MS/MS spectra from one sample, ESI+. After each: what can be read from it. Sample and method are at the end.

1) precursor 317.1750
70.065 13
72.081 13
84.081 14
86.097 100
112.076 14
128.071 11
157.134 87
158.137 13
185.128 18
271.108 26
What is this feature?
Low-mass fragments fit 157.134 C8H17N2O+, 128.071 C6H10NO2+, 112.076 C6H10NO+, 86.097 C5H12N+, 84.081 C5H10N+, 72.081 C4H10N+, 70.065 C4H8N+. Commonly read as 86.097 (leucine or isoleucine immonium), though other structures fit. RT = 157 s

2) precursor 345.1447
70.065 12 "C4H8N+"
84.081 16 "C5H10N+"
86.097 16 "C5H12N+"
122.060 10 "C7H8NO+"
140.071 35 "C7H10NO2+"
172.039 28 "C10H6NO2+"
187.145 5
204.065 100 "C11H10NO3+"
206.082 13 "C11H12NO3+"
302.195 8
Which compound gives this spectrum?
Ion formula probably C18H21N2O5+. The call may need more than this one scan. Confidence 0.53. RT = 157 s.
Ranked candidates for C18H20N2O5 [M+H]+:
  Tyr-Tyr, NC(Cc1ccc(O)cc1)C(=O)NC(Cc1ccc(O)cc1)C(=O)O 38%
  other 62%

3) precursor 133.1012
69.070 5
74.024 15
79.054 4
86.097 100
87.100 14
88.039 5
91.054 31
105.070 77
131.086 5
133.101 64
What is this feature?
Neutral losses: C2H4 to 105.070, C3H6 to 91.054. Low-mass fragments fit 105.070 C8H9+, 91.054 C7H7+. Commonly read as 91.054 (benzyl or tropylium), though other structures fit. RT = 158 s

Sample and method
Organism or sample type: Mus musculus
Acquired on: Q Exactive
Study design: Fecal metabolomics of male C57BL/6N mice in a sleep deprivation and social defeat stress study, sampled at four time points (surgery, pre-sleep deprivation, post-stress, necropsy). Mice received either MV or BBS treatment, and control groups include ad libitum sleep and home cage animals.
Sample: treatment: MV; strain: C57BL/6N; latitude and longitude as deposited: 42.06 N, 87.67 W; material: stool; sleep: sleep deprivation; extract: methanol-water (1:1); time: pre sleep deprivation; method: C18 reverse phase, positive mode, Q Exactive
Data set: ONR Primary - Stool
MassIVE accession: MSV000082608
